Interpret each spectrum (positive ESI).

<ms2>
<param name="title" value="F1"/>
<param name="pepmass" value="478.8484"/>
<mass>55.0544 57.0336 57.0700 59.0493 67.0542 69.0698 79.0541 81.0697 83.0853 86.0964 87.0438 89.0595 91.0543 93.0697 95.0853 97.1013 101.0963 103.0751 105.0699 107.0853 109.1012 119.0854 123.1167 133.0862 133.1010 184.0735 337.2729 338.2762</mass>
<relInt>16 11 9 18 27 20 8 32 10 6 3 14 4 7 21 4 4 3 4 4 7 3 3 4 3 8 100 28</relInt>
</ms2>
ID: Small ions: 109.1012 C8H13+, 95.0853 C7H11+, 93.0697 C7H9+, 89.0595 C4H9O2+, 86.0964 C5H12N+, 83.0853 C6H11+, 81.0697 C6H9+, 79.0541 C6H7+, 69.0698 C5H9+, 67.0542 C5H7+, 59.0493 C3H7O+, 57.0700 C4H9+, 57.0336 C3H5O+, 55.0544 C4H7+. Retention time: 7.2 min.

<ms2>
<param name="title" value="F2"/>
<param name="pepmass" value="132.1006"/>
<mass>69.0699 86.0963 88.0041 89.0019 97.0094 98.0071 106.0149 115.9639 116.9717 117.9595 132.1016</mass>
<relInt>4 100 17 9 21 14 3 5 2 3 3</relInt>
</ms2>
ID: Mass differences fit CH2O2 to 86.0963. Small ions: 86.0963 C5H12N+. Possible markers: 86.0963 (leucine or isoleucine immonium). Retention time: 7.4 min.

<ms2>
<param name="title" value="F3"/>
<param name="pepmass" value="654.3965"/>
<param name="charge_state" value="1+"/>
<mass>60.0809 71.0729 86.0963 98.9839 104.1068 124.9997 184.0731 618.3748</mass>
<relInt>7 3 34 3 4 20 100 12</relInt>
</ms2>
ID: Ranked ion formulas (unconfirmed): C31H61NO11P+ (100% of fragment height); C36H57NNaO8+ (100% of fragment height). Assuming C31H61NO11P+: fragments: 618.3748 C31H57NO9P+, 184.0731 C5H15NO4P+, 124.9997 C2H6O4P+, 86.0963 C5H12N+, 60.0809 C3H10N+. Mass differences fit 2 H2O to 618.3748. Retention time: 7.5 min.

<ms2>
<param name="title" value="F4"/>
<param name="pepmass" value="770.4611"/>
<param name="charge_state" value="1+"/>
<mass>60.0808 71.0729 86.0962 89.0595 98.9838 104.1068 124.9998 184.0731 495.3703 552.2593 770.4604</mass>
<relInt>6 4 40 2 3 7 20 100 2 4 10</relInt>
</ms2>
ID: Small ions: 104.1068 C5H14NO+, 86.0962 C5H12N+, 60.0808 C3H10N+. Retention time: 7.8 min.

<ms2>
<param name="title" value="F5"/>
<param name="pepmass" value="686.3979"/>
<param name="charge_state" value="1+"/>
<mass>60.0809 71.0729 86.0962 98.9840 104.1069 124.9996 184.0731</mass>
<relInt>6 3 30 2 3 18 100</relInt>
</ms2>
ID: Ranked ion formulas (unconfirmed): C35H57N3NaO9+ (100% of fragment height). Small ions: 86.0962 C5H12N+, 60.0809 C3H10N+. Retention time: 8.0 min.

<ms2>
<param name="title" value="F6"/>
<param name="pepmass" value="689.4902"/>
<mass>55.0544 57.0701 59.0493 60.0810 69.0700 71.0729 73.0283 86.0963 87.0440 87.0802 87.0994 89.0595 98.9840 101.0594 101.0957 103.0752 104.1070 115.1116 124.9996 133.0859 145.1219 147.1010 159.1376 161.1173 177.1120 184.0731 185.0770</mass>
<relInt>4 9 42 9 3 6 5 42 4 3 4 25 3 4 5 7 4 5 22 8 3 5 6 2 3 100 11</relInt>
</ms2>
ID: Small ions: 159.1376 C9H19O2+, 133.0859 C6H13O3+, 103.0752 C5H11O2+, 89.0595 C4H9O2+, 86.0963 C5H12N+, 73.0283 C3H5O2+, 60.0810 C3H10N+, 59.0493 C3H7O+, 57.0701 C4H9+. Possible markers: 89.0595 (polyethylene glycol unit). Retention time: 8.0 min.

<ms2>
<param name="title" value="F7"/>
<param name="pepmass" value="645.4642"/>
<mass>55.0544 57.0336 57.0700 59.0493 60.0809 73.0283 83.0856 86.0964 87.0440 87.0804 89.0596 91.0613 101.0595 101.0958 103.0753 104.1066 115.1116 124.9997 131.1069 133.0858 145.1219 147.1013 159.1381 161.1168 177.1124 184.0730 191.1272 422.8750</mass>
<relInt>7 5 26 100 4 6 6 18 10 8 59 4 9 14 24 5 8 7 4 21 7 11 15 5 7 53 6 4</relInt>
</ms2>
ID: Small ions: 159.1381 C9H19O2+, 147.1013 C7H15O3+, 145.1219 C8H17O2+, 133.0858 C6H13O3+, 115.1116 C7H15O+, 104.1066 C5H14NO+, 103.0753 C5H11O2+, 101.0958 C6H13O+, 101.0595 C5H9O2+, 89.0596 C4H9O2+, 87.0804 C5H11O+, 87.0440 C4H7O2+, 86.0964 C5H12N+, 83.0856 C6H11+, 73.0283 C3H5O2+, 59.0493 C3H7O+, 57.0700 C4H9+, 57.0336 C3H5O+, 55.0544 C4H7+. Possible markers: 133.0858 (polyethylene glycol unit), 89.0596 (polyethylene glycol unit). Retention time: 8.1 min.

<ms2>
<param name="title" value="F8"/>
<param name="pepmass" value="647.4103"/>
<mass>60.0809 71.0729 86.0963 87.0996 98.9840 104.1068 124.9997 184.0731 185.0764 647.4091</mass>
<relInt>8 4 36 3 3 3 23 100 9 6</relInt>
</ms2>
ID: Small ions: 86.0963 C5H12N+, 60.0809 C3H10N+. Retention time: 8.1 min.

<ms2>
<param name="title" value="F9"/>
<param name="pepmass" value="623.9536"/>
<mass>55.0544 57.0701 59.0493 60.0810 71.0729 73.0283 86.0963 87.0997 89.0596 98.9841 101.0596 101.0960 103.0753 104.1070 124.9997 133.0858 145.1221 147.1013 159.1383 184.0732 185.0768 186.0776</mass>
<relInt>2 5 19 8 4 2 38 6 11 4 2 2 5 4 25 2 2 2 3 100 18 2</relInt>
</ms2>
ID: Small ions: 89.0596 C4H9O2+, 86.0963 C5H12N+, 60.0810 C3H10N+, 59.0493 C3H7O+, 57.0701 C4H9+. Retention time: 8.1 min.

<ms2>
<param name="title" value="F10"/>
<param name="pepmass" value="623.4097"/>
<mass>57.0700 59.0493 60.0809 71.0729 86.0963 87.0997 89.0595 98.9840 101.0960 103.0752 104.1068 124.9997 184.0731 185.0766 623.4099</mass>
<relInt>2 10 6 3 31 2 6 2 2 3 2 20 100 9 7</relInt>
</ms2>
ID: Small ions: 89.0595 C4H9O2+, 86.0963 C5H12N+, 60.0809 C3H10N+, 59.0493 C3H7O+. Retention time: 8.1 min.

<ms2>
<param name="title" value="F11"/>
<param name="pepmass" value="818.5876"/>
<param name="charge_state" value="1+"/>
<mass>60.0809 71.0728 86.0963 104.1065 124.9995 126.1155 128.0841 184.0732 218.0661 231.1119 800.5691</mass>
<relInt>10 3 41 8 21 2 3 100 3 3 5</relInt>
<label>"C3H10N+" "" "C5H12N+" "C5H14NO+" "C2H6O4P+" "" "" "C5H15NO4P+" "" "" ""</label>
</ms2>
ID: A weak lead: PC 36:2;O2, C44H84NO10P, [M+H]+. Estimated probability 0.68. Retention time: 8.2 min.

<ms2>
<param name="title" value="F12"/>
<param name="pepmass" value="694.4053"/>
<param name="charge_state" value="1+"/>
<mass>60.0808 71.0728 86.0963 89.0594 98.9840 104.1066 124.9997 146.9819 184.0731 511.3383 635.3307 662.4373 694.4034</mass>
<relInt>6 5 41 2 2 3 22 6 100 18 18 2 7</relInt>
<label>"C3H10N+" "" "C5H12N+" "" "" "" "" "C2H5NaO4P+" "" "" "C32H53NaO9P+" "" "C35H62NNaO9P+ precursor"</label>
</ms2>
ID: Tentative composition C35H62NNaO9P+. Estimated probability 0.62. Retention time: 8.3 min.

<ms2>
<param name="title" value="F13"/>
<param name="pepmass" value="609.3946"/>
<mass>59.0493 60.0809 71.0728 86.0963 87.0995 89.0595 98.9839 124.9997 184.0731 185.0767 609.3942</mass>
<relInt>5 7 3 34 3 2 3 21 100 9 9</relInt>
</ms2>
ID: A weak lead: PC 22:1;O, C30H58NO9P, [M+H]+. The selected precursor is its M+1 isotope peak. Estimated probability 0.74. Retention time: 8.4 min.

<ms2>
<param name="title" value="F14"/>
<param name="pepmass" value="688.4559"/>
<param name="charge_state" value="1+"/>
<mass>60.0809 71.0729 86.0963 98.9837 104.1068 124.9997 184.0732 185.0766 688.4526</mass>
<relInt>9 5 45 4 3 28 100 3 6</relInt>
<label>"C3H10N+" "" "C5H12N+" "" "" "C2H6O4P+" "C5H15NO4P+" "" "C36H67NO9P+ precursor"</label>
</ms2>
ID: Tentative composition C36H67NO9P+. Estimated probability 0.88. Retention time: 8.4 min.

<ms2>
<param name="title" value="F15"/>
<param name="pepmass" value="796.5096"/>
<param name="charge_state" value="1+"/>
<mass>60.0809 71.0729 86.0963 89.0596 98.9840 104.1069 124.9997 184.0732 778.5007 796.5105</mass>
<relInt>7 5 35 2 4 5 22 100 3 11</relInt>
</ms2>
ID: Small ions: 86.0963 C5H12N+, 60.0809 C3H10N+. Retention time: 8.7 min.

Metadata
Organism: Mus musculus
Acquired on: Q Exactive
Study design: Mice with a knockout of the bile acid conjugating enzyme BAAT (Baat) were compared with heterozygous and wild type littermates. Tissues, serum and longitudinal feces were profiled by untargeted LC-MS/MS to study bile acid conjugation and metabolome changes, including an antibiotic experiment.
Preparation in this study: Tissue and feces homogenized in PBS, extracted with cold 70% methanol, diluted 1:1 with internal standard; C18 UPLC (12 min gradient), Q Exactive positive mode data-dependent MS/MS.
Sample metadata: extract: 70% methanol; genotype: Baat knockout; material: blood serum
Data set: BAAT knockout mouse metabolome
